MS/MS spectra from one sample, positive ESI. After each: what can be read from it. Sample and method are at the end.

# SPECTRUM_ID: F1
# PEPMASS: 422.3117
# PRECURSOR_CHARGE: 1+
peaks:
81.071   0.587 <C6H9+>
97.102   0.297 <C7H13+>
99.081   0.305 <C6H11O+>
109.102   0.328 <C8H13+>
123.117   0.376 <C9H15+>
125.096   0.384 <C8H13O+>
149.133   0.253 <C11H17+>
151.112   0.262 <C10H15O+>
155.107   0.258 <C9H15O2+>
159.117   0.293 <C12H15+>
161.133   0.256 <C12H17+>
173.118   0.833 <C9H17O3+>
177.128   0.325 <C12H17O+>
179.143   0.306 <C12H19O+>
189.112   0.546 <C9H17O4+>
195.138   0.503 <C12H19O2+>
269.175   0.250
277.216   1.000 <C18H29O2+ loss of C3H15NO5>
ID: Probably MG 18:1;O3, C21H40O7, as [M+NH4]+. Retention 6.4 min.

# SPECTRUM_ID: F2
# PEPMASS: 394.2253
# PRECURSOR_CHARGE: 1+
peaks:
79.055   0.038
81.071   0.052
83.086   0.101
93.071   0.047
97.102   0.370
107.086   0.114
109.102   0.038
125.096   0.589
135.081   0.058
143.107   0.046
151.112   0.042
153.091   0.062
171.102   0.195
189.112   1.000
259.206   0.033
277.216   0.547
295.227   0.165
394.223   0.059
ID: By mass alone: 135.081 C9H11O+, 125.096 C8H13O+, 107.086 C8H11+, 97.102 C7H13+, 83.086 C6H11+, 81.071 C6H9+. No confident formula. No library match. Retention 6.5 min.

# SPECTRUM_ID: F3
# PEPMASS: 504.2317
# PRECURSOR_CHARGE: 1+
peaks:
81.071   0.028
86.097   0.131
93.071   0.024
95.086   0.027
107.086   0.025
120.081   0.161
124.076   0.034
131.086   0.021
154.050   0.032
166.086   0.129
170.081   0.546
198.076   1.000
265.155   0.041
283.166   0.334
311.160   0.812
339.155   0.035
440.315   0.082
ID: By mass alone: 120.081 C8H10N+, 86.097 C5H12N+. No confident formula. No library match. Retention 6.4 min.

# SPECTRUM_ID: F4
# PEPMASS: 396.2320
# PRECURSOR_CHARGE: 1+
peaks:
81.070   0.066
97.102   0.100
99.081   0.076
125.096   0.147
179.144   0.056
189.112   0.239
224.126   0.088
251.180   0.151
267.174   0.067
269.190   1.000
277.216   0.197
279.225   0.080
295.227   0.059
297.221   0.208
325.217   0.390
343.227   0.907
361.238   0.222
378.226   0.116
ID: By mass alone: 125.096 C8H13O+, 99.081 C6H11O+, 97.102 C7H13+, 81.070 C6H9+. Formula candidates: C21H35NO4P+ (86% of fragment height). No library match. Retention 6.5 min.

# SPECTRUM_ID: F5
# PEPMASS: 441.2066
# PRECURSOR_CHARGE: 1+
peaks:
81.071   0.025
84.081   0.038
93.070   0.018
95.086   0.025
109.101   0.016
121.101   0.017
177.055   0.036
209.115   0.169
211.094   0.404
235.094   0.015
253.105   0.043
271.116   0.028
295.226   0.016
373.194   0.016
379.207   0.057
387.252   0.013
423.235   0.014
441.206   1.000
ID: By mass alone: 95.086 C7H11+, 84.081 C5H10N+, 81.071 C6H9+. No confident formula. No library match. Retention 6.3 min.

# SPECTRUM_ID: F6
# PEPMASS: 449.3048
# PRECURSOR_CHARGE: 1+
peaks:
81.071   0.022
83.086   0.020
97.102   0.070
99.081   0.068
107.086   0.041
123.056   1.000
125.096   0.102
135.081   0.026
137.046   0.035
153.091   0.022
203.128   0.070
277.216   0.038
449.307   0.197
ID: By mass alone: 125.096 C8H13O+, 123.056 C6H7N2O+, 99.081 C6H11O+, 97.102 C7H13+. No confident formula. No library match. Retention 6.5 min.

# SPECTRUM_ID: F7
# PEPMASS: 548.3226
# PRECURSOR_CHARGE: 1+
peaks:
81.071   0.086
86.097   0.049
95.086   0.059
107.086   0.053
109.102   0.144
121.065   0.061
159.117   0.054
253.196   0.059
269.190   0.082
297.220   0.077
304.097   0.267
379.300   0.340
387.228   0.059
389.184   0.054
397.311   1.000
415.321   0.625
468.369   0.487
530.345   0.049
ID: The ion is C27H50NO8S+. Retention 6.4 min.

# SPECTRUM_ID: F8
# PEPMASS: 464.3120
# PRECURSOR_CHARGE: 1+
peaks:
81.071   0.019 <C6H9+>
83.061   0.039 <C4H7N2+>
93.045   0.017 <C5H5N2+>
95.061   0.072 <C5H7N2+>
95.086   0.024 <C7H11+>
110.072   0.398 <C5H8N3+>
112.088   0.039 <C5H10N3+>
121.102   0.017 <C9H13+>
152.057   0.039
156.077   0.124 <C6H10N3O2+>
277.217   0.061 <C18H29O2+ loss of C7H13N3O3>
295.228   0.034 <C18H31O3+ loss of C7H11N3O2>
364.321   0.018 <C23H42NO2+ loss of C2N2O3>
418.307   0.239 <C24H40N3O3+ loss of CH2O2>
419.292   0.016 <C24H39N2O4+ loss of CH3NO>
420.325   0.031 <C24H42N3O3+ loss of CO2>
446.299   0.044
464.313   1.000 <C25H42N3O5+ precursor>
ID: The ion is C25H42N3O5+. Likely class: Carboxylic acids and derivatives. A better scan would help confirm this. Retention 6.5 min.

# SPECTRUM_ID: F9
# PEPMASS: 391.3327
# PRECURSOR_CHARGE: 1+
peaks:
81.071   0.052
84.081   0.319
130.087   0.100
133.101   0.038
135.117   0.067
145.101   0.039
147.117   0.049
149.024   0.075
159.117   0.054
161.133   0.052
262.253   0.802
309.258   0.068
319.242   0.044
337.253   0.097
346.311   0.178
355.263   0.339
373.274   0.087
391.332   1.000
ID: Precursor loses CH3NO to 346.311. By mass alone: 161.133 C12H17+, 159.117 C12H15+, 147.117 C11H15+, 135.117 C10H15+, 84.081 C5H10N+, 81.071 C6H9+. No confident formula. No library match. Retention 6.4 min.

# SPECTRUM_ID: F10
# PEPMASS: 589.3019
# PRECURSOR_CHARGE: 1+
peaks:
211.123   0.020
299.139   0.089 <C17H19N2O3+>
301.155   0.039
333.184   0.174
346.192   0.378 <C22H24N3O+>
348.207   0.320 <C22H26N3O+>
392.197   0.129 <C23H26N3O3+ loss of C10H15NO3>
405.205   0.092
406.213   0.228 <C24H28N3O3+ loss of C9H13NO3>
421.236   0.165
447.216   0.065
464.219   1.000 <C26H30N3O5+ loss of C7H11NO>
465.226   0.447
466.234   0.071 <C26H32N3O5+ loss of C7H9NO>
589.302   0.489 <C33H41N4O6+ precursor>
ID: C33H41N4O6+; most likely C33H40N4O6 as [M+H]+. No structure assigned. Likely class: Tetrapyrroles and derivatives. Retention 6.3 min.
Structure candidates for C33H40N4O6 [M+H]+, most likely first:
10% CC=C1C(=CC2=NC(=Cc3[nH]c(CC4NC(=O)C(CC)=C4C)c(C)c3CCC(=O)O)C(CCC(=O)O)=C2C)NC(=O)C1C (in silico)
90% none of these

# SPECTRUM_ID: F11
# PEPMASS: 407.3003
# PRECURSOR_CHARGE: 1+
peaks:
81.071   0.290 <C6H9+>
95.086   0.283 <C7H11+>
99.081   0.128 <C6H11O+>
107.086   0.060 <C8H11+>
109.102   0.160 <C8H13+>
113.096   0.076 <C7H13O+>
121.101   0.074 <C9H13+>
123.117   0.114 <C9H15+>
135.117   0.080 <C10H15+>
137.133   0.091 <C10H17+>
147.117   0.141 <C11H15+>
149.133   0.075 <C11H17+>
163.148   0.062 <C12H19+>
173.133   0.065 <C13H17+>
243.211   0.115 <C18H27+ loss of C3H16O7>
261.221   0.164 <C18H29O+ loss of C3H14O6>
279.232   1.000 <C18H31O2+ loss of C3H12O5>
297.243   0.151 <C18H33O3+ loss of C3H10O4>
ID: C21H43O7+; most likely C21H42O7 as [M+H]+. No structure assigned. Retention 6.5 min.

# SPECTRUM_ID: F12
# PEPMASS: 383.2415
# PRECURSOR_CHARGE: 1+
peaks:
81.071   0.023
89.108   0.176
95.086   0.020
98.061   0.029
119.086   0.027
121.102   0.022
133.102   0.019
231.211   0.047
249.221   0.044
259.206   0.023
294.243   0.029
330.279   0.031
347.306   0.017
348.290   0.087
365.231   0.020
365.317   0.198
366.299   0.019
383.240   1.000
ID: Tentative composition C19H36NaO6+. Another ion of the same compound would help confirm this. Retention 6.4 min.

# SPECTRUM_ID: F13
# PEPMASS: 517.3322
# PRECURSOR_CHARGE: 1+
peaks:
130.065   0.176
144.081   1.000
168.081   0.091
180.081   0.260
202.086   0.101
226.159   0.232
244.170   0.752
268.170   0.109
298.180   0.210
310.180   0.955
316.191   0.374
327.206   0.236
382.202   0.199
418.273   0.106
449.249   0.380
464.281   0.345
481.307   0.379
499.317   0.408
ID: By mass alone: 144.081 C10H10N+, 130.065 C9H8N+. No confident formula. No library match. Retention 6.3 min.

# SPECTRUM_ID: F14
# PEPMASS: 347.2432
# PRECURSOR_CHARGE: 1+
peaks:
81.071   0.150 <C6H9+>
93.070   0.081 <C7H9+>
95.086   0.135 <C7H11+>
107.086   0.074 <C8H11+>
109.102   0.119 <C8H13+>
121.102   0.126 <C9H13+>
133.101   0.103 <C10H13+>
145.101   0.074 <C11H13+>
147.117   0.094 <C11H15+>
153.091   0.094 <C9H13O2+ loss of C9H22O4>
159.117   0.064 <C12H15+ loss of C6H20O6>
167.107   0.096 <C10H15O2+ loss of C8H20O4>
239.180   0.067
257.190   0.115 <C18H25O+ loss of H10O5>
265.216   0.090 <C17H29O2+ loss of CH6O4>
275.201   0.688 <C18H27O2+ loss of H8O4>
293.211   1.000 <C18H29O3+ loss of 3 H2O>
311.222   0.109 <C18H31O4+ loss of 2 H2O>
ID: C18H35O6+; most likely C18H34O6 as [M+H]+. No structure assigned. Likely class: Fatty Acyls. Retention 6.2 min.
Structure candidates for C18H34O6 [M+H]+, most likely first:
30% Phloionic acid, O=C(O)CCCCCCCC(O)C(O)CCCCCCCC(=O)O
70% none of these

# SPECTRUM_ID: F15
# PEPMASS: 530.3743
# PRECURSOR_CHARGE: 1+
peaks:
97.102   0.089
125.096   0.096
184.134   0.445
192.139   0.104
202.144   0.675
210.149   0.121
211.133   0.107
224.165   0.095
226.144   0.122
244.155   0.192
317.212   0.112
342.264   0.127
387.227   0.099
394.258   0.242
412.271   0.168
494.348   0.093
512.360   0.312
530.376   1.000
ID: By mass alone: 125.096 C8H13O+, 97.102 C7H13+. No confident formula. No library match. Retention 6.3 min.

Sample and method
Source: Mus musculus
Mass spectrometer: Q Exactive
Preparation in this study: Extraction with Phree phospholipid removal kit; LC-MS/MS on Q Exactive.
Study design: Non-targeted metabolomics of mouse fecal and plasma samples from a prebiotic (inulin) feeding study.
Treatment: inulin prebiotic
Extract: Phree phospholipid removal kit
Material: feces
Dataset: Plasma and Fecal Samples
